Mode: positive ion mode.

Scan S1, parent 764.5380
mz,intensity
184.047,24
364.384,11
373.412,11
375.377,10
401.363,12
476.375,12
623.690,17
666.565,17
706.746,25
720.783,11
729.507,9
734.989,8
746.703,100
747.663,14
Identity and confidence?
Best ion formula, uncertain: C40H79NO10P+. A better scan would help confirm this. Much of the strong signal is not assigned to this ion. RT 45.8 min.

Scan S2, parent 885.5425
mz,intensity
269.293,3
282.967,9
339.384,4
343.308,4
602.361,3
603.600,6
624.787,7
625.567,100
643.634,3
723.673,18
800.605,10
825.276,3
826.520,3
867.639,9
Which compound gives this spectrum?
Tentatively the lipid PI 38:5 (C47H81O13P, [M+H]+). A better scan would help confirm this. RT 46.6 min.

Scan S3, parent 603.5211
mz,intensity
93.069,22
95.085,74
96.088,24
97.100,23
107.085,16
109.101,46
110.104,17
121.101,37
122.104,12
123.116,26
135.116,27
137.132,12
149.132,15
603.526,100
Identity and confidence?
Best ion formula, uncertain: C39H69O4+. RT 47.6 min.

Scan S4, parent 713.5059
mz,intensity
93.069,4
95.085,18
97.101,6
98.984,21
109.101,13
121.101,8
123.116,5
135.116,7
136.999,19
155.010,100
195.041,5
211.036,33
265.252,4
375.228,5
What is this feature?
Tentatively the lipid PA 37:3 (C40H73O8P, [M+H]+). RT 48.8 min.
Peaks:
- 93.069 C7H9+
- 95.085 C7H11+
- 97.101 C7H13+
- 98.984 H4O4P+
- 109.101 C8H13+
- 121.101 C9H13+
- 123.116 C9H15+
- 135.116 C10H15+
- 136.999 C3H6O4P+
- 155.010 C3H8O5P+
- 195.041 C6H12O5P+
- 211.036 C6H12O6P+
- 375.228 C19H36O5P+

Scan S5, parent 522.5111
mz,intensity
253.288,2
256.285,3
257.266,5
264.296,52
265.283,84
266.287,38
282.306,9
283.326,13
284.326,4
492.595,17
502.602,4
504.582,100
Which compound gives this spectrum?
Best ion formula, uncertain: C34H66NO2+. What was isolated is the M+2 isotope of that ion. RT 56.1 min.

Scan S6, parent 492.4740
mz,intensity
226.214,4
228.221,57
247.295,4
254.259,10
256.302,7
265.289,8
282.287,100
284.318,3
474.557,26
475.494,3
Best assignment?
The ion is C32H62NO2+. A better scan would help confirm this. Much of the strong signal is not assigned to this ion. RT 60.1 min.

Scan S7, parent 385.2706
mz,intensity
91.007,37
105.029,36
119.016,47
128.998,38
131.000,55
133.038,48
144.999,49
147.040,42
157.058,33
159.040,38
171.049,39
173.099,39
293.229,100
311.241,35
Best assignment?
The ion is C25H37O3+. A better scan would help confirm this. Much of the strong signal is not assigned to this ion. RT 60.9 min.

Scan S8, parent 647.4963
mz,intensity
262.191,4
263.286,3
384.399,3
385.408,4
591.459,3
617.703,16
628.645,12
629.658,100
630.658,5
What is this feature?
Best ion formula, uncertain: C41H68NaO4+. Another ion of the same compound would help confirm this. RT 61.3 min.

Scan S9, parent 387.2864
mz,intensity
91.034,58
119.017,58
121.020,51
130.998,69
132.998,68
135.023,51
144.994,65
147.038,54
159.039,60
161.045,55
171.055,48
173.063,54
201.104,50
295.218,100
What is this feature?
The ion is C25H39O3+. A better scan would help confirm this. Much of the strong signal is not assigned to this ion. RT 61.6 min.

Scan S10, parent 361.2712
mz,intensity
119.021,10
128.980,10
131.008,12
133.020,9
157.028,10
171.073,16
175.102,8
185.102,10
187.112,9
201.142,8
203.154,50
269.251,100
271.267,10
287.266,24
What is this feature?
Best ion formula, uncertain: C23H37O3+. Much of the strong signal is not assigned to this ion. RT 62.7 min.

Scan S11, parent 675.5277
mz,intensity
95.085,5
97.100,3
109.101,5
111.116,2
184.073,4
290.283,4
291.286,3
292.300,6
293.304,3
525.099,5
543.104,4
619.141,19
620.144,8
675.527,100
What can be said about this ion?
Best ion formula, uncertain: C43H72NaO4+. Another ion of the same compound would help confirm this. RT 63.2 min.

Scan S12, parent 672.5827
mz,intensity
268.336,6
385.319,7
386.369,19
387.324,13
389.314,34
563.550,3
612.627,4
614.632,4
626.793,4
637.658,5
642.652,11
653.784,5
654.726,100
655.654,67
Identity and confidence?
Likely inorganic or metal-containing ion. RT 63.3 min.

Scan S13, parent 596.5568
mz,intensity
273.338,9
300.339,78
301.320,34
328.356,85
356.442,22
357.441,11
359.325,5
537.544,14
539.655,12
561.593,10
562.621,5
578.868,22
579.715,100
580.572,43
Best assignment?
Best ion formula, uncertain: C37H74NO4+. RT 63.5 min.

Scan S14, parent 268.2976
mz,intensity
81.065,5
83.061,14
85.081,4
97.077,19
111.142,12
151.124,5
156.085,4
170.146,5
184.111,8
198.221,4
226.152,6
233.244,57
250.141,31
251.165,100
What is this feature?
Best ion formula, uncertain: C18H38N+. May be an in-source fragment. Much of the strong signal is not assigned to this ion. RT 63.8 min.

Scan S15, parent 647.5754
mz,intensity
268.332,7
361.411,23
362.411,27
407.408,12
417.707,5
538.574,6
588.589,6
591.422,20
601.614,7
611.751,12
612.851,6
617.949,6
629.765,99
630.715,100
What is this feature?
Likely inorganic or metal-containing ion. RT 63.9 min.

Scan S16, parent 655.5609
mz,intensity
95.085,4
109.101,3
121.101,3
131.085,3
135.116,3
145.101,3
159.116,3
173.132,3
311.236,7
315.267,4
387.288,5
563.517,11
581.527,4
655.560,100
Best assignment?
Best ion formula, uncertain: C43H75O4+. RT 63.9 min.
Peaks:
- 95.085 C7H11+
- 109.101 C8H13+
- 121.101 C9H13+
- 131.085 C10H11+
- 135.116 C10H15+
- 145.101 C11H13+
- 159.116 C12H15+
- 173.132 C13H17+
- 311.236 C22H31O+
- 315.267 C22H35O+
- 387.288 C25H39O3+
- 563.517 C40H67O+ (C3H8O3 lost)
- 581.527 C40H69O2+ (C3H6O2 lost)
- 655.560 C43H75O4+ (precursor)

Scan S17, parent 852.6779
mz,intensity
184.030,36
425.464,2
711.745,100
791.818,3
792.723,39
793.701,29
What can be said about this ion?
Best ion formula, uncertain: C50H95NO7P+. Much of the strong signal is not assigned to this ion. RT 64.2 min.

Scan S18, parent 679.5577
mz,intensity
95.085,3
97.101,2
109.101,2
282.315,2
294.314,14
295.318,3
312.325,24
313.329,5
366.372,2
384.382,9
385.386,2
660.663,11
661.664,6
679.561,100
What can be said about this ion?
Best ion formula, uncertain: C43H76NaO4+. Another ion of the same compound would help confirm this. RT 65.1 min.

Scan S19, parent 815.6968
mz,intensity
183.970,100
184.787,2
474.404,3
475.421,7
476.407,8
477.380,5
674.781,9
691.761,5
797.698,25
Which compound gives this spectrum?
Best ion formula, uncertain: C47H96N2O6P+. A better scan would help confirm this. Much of the strong signal is not assigned to this ion. RT 65.2 min.

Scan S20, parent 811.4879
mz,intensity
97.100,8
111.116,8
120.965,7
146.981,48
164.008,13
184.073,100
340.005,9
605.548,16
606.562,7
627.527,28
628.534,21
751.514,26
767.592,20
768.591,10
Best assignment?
By mass alone: 111.116 C8H15+, 97.100 C7H13+. RT 67.4 min.

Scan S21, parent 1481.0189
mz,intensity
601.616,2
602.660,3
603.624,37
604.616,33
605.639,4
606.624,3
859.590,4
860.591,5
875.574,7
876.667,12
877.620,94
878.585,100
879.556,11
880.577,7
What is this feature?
Best ion formula, uncertain: C81H150NaO17P2+. What was isolated is the M+1 isotope of that ion. RT 67.7 min.

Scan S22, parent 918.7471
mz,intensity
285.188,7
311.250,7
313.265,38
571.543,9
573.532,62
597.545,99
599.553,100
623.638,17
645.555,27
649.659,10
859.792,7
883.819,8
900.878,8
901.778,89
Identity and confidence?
Best ion formula, uncertain: C59H100NO6+. RT 69.1 min.
Peaks:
- 571.543 C39H71O2+
- 597.545 C37H73O5+
- 599.553 C44H71+

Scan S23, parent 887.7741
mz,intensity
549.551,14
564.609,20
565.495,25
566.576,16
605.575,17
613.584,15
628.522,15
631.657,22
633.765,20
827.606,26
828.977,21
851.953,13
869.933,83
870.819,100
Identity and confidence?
Best ion formula, uncertain: C55H103N2O6+. Another ion of the same compound would help confirm this. RT 70.0 min.

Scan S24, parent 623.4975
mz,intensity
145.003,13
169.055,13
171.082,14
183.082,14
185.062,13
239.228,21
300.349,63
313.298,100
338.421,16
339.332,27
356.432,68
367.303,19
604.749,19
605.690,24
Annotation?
The ion is C41H67O4+. A better scan would help confirm this. RT 71.2 min.

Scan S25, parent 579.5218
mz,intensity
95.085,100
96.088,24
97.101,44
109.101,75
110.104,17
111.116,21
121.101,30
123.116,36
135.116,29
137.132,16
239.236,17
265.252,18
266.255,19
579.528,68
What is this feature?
Best ion formula, uncertain: C37H69O4+. RT 72.3 min.

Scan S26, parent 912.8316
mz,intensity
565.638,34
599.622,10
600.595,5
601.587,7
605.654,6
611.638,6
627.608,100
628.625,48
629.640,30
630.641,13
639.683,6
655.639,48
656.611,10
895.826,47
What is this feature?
Best ion formula, uncertain: C59H110NO5+. RT 72.6 min.

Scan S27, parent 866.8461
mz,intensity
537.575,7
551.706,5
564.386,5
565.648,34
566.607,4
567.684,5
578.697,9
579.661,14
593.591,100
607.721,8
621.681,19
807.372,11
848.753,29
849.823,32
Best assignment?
Best ion formula, uncertain: C55H112NO5+. RT 73.7 min.

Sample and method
Source: Homo sapiens
Instrument: LTQ Orbitrap Velos
Method: lipidomics, positive mode
Time: 24 hours
Treatment: icMERS-CoV infection
Material: Calu-3 2B4 cells
Title: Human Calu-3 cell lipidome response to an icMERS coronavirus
